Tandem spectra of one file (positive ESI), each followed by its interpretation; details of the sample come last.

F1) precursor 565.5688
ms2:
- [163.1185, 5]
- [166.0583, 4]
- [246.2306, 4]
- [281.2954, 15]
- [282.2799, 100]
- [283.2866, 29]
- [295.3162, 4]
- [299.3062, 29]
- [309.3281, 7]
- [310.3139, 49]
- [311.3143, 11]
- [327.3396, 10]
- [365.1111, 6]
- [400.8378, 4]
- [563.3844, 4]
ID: [M+H]+ of C36H72N2O2; probably N-[2-(hexadecanoylamino)ethyl]octadecanamide, CCCCCCCCCCCCCCCCCC(=O)NCCNC(=O)CCCCCCCCCCCCCCC or a near isomer. This scan alone may not settle the call. Estimated probability 0.74. RT = 590 s.
Fragment ions: 299.3062 C18H39N2O+ | 282.2799 C18H36NO+ | 281.2954 C18H37N2+
Possible structures for C36H72N2O2 [M+H]+ (probability): 74% N-[2-(hexadecanoylamino)ethyl]octadecanamide, CCCCCCCCCCCCCCCCCC(=O)NCCNC(=O)CCCCCCCCCCCCCCC | 26% other

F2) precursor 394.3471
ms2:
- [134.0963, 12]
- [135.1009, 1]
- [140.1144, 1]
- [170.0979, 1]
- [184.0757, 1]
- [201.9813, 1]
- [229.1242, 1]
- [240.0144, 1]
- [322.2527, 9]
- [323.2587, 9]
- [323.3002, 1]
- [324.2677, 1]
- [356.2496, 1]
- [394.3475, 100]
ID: Tentatively DODPA, CC(C)(C)CC(C)(C)c1ccc(Nc2ccc(C(C)(C)CC(C)(C)C)cc2)cc1 (C28H43N, [M+H]+). Likely class: Benzene and substituted derivatives. Estimated probability 0.69. RT = 595 s.
Fragment ions: 394.3475 C28H44N+ (precursor) | 324.2677 C23H34N+ loss of C5H10 | 323.2587 C23H33N+• | 322.2527 C23H32N+ loss of C5H12 | 134.0963 C9H12N+
Possible structures for C28H43N [M+H]+ (probability): 69% DODPA, CC(C)(C)CC(C)(C)c1ccc(Nc2ccc(C(C)(C)CC(C)(C)C)cc2)cc1 | 12% CCCCCC(C)(C)c1ccc(Nc2ccc(C(C)(C)CCCCC)cc2)cc1 | 4% CCC(C)(C)C(C)(C)c1ccc(Nc2ccc(C(C)(C)C(C)(C)CC)cc2)cc1 | 15% other

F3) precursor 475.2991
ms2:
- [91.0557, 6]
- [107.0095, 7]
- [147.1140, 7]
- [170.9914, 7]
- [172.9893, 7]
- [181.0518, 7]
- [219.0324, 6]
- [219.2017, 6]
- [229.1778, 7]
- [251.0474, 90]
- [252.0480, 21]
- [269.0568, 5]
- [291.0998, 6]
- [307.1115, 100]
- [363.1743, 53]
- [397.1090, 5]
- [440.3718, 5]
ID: The ion is C28H44O4P+. This scan alone may not settle the call. RT = 596 s

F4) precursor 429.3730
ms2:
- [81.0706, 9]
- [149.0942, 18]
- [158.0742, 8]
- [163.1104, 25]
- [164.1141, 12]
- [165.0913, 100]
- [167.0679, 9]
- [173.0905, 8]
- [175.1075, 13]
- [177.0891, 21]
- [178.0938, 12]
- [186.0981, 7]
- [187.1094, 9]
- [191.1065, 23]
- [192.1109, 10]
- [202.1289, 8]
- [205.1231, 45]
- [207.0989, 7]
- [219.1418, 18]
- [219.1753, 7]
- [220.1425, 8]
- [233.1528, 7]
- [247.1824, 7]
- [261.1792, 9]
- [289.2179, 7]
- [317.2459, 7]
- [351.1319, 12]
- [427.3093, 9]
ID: The ion is C29H49O2+. RT = 606 s

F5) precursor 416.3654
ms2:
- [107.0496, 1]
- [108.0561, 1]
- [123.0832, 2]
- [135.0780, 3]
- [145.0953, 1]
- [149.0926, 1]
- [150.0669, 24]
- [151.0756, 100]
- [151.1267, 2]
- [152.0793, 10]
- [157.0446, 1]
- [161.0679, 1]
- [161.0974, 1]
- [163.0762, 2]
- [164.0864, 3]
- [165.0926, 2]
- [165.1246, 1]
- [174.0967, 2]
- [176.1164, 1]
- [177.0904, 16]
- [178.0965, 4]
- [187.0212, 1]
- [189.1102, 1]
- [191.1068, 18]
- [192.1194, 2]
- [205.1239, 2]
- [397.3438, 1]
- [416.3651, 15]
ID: Small ions: 151.0756 C9H11O2+. Candidate ion formulas, none certain: C24H51NO2P+, score 0.12. RT = 617 s

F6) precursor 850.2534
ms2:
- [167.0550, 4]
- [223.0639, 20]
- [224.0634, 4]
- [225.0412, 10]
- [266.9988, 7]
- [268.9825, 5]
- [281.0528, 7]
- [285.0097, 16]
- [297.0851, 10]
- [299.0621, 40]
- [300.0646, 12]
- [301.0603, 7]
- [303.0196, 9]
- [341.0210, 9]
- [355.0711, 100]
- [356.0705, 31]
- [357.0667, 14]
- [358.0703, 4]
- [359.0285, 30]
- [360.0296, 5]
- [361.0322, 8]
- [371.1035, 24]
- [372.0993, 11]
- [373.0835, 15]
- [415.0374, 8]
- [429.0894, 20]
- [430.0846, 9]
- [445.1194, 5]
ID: Likely siloxane background ion. Estimated probability 0.95. RT = 622 s

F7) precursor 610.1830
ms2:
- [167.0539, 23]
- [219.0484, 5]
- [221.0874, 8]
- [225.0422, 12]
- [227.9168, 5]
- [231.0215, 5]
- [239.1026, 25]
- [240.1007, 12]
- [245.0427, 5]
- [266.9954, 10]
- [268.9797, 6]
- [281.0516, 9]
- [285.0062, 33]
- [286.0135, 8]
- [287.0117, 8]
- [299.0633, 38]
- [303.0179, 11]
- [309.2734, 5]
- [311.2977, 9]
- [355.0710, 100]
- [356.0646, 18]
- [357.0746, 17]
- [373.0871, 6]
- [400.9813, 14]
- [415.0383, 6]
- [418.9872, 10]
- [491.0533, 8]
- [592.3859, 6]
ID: Likely siloxane background ion. This scan alone may not settle the call. Estimated probability 0.93. RT = 658 s

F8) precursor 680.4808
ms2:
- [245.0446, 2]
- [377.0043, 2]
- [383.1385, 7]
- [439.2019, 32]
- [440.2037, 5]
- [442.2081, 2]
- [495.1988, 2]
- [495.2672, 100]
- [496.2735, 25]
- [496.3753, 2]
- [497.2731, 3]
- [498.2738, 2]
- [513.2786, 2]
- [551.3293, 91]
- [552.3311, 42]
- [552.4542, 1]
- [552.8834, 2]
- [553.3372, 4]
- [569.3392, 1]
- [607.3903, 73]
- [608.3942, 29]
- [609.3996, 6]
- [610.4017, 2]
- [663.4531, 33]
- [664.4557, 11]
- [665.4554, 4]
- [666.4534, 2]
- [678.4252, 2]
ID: Likely Tris(2,4-di-tert-butylphenyl)phosphate, CC(C)(C)c1ccc(OP(=O)(Oc2ccc(C(C)(C)C)cc2C(C)(C)C)Oc2ccc(C(C)(C)C)cc2C(C)(C)C)c(C(C)(C)C)c1 (C42H63O4P, [M+NH4]+). Likely class: Organic phosphoric acids and derivatives. Estimated probability 0.80. RT = 670 s.
Fragment ions: 663.4531 C42H64O4P+ loss of NH3 | 607.3903 C38H56O4P+ loss of C4H11N | 551.3293 C34H48O4P+ | 495.2672 C30H40O4P+ | 439.2019 C26H32O4P+ | 383.1385 C22H24O4P+
Possible structures for C42H63O4P [M+NH4]+ (probability): 80% Tris(2,4-di-tert-butylphenyl)phosphate, CC(C)(C)c1ccc(OP(=O)(Oc2ccc(C(C)(C)C)cc2C(C)(C)C)Oc2ccc(C(C)(C)C)cc2C(C)(C)C)c(C(C)(C)C)c1 | 20% other

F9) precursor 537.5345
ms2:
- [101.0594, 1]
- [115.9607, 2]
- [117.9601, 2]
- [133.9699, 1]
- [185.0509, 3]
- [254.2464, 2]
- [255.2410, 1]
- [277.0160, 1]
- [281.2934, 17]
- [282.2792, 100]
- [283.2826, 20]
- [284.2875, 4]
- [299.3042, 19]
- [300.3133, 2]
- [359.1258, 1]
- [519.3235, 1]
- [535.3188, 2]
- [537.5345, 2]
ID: [M+H]+ of C34H68N2O2; a weak lead is N-[2-(hexadecanoylamino)ethyl]hexadecanamide, CCCCCCCCCCCCCCCC(=O)NCCNC(=O)CCCCCCCCCCCCCCC or something close to it. Likely class: Fatty Acyls. Estimated probability 0.68. RT = 676 s.
Fragment ions: 537.5345 C34H69N2O2+ (precursor) | 299.3042 C18H39N2O+ | 282.2792 C18H36NO+ | 281.2934 C18H37N2+
Possible structures for C34H68N2O2 [M+H]+ (probability): 68% N-[2-(hexadecanoylamino)ethyl]hexadecanamide, CCCCCCCCCCCCCCCC(=O)NCCNC(=O)CCCCCCCCCCCCCCC | 32% other

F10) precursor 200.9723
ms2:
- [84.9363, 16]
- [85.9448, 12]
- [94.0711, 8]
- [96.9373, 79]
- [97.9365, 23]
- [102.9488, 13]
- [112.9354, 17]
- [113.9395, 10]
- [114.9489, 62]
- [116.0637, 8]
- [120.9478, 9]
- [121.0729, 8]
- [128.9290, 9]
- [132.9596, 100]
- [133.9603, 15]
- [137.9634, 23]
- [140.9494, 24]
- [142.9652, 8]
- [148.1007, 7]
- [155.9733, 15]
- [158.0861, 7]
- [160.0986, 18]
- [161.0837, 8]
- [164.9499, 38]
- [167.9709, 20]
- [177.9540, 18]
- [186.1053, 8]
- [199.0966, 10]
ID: Likely inorganic or metal-containing ion. Estimated probability 0.80. RT = 728 s

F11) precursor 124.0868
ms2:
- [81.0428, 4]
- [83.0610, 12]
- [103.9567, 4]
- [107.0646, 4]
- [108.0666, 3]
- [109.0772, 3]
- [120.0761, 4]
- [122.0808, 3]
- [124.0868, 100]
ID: The ion is C6H10N3+. RT = 729 s

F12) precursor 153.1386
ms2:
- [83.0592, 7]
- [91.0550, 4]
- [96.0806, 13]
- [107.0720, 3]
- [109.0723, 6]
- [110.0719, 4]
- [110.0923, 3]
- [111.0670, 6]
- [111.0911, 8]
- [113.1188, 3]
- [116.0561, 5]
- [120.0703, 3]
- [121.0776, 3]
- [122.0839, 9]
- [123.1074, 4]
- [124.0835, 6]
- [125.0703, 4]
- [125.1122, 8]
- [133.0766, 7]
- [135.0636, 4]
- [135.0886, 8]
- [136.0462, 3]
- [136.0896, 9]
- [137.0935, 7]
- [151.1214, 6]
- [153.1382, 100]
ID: The ion is C9H17N2+. RT = 730 s

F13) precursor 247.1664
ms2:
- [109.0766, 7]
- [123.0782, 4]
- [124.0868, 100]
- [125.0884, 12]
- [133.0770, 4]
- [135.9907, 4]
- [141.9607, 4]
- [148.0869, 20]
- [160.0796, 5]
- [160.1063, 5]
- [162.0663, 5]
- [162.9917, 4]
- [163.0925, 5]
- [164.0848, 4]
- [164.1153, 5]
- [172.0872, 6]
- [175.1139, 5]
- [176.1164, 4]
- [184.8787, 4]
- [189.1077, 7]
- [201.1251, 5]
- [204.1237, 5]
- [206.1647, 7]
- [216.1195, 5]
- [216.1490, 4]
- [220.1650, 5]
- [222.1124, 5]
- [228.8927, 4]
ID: The ion is C12H19N6+. This scan alone may not settle the call. Estimated probability 0.97. RT = 730 s.
Fragment ions: 204.1237 C10H14N5+ loss of C2H5N | 172.0872 C10H10N3+ loss of C2H9N3 | 148.0869 C8H10N3+ loss of C4H9N3 | 124.0868 C6H10N3+ | 109.0766 C6H9N2+

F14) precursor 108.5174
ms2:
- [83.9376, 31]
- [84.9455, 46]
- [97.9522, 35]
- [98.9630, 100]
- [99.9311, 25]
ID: Likely inorganic or metal-containing ion. Estimated probability 0.80. RT = 733 s

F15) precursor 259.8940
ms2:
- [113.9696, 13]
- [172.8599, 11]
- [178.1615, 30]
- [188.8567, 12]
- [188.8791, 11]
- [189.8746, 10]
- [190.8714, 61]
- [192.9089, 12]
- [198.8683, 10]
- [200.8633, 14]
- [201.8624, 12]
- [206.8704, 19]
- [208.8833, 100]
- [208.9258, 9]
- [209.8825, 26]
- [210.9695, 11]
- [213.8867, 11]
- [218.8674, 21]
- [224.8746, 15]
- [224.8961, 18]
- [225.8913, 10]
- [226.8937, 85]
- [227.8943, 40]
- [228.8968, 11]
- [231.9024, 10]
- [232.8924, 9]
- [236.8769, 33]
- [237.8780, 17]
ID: Likely inorganic or metal-containing ion. Estimated probability 0.80. RT = 735 s

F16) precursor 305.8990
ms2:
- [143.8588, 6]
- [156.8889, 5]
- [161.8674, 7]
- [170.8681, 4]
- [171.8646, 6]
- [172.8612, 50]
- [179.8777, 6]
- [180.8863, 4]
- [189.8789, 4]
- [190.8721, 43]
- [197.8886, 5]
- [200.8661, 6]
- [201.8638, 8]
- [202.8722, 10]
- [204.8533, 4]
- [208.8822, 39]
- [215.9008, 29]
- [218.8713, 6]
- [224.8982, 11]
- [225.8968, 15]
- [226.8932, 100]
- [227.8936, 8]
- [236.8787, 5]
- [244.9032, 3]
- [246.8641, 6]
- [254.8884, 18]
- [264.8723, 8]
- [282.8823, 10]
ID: Likely inorganic or metal-containing ion. Estimated probability 0.80. RT = 741 s

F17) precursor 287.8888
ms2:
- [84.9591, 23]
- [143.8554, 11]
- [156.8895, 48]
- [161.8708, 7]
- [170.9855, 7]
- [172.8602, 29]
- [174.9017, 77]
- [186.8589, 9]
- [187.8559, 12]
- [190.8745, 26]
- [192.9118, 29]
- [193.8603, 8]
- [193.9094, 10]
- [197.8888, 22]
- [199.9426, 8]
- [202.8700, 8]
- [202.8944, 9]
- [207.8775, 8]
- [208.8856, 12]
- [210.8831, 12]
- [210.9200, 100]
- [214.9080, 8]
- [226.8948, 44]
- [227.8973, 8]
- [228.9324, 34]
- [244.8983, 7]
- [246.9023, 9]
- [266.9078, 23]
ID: Likely inorganic or metal-containing ion. Estimated probability 0.80. RT = 743 s

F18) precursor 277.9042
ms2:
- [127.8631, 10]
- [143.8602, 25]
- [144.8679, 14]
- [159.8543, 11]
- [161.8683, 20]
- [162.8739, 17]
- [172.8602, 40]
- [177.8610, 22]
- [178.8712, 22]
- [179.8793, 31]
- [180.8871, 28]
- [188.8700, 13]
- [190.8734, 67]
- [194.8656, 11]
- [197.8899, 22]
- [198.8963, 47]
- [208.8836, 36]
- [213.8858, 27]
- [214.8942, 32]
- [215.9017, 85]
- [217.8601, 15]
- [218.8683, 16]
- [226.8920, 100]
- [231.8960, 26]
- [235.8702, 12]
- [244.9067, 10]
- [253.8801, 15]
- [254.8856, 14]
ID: Likely inorganic or metal-containing ion. Estimated probability 0.80. RT = 743 s

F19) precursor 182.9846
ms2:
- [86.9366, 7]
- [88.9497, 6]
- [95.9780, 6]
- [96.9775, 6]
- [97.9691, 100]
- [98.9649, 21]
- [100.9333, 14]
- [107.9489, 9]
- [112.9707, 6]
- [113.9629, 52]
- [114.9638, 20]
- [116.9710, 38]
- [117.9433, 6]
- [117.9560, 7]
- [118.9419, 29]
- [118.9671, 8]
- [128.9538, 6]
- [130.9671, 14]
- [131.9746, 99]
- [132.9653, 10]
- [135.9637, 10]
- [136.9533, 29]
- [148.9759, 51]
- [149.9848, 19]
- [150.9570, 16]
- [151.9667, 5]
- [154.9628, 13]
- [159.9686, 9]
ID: Likely inorganic or metal-containing ion. Estimated probability 0.80. RT = 746 s

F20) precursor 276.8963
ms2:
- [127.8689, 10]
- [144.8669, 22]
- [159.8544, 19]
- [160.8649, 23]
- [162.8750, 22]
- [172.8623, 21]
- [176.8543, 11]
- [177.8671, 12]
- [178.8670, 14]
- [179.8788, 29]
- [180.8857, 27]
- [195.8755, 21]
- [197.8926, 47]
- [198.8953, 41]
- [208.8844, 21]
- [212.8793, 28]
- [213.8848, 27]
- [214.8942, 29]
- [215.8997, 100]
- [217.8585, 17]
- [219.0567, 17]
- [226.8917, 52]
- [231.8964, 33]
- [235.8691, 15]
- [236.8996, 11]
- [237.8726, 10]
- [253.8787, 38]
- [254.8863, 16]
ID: Likely inorganic or metal-containing ion. Estimated probability 0.80. RT = 750 s

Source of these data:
Sample origin: Homo sapiens
MS platform: maXis
Study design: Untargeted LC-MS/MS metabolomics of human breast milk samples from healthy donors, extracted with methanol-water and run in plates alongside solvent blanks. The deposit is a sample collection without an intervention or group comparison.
This injection: material: breast milk; extract: methanol-water (4:1); method: positive ESI, C18 RP-UPLC, maXis Impact, 5 uL injection; clinical group: healthy
Keywords: breast milk, GNPS, SEED CMI
Accession: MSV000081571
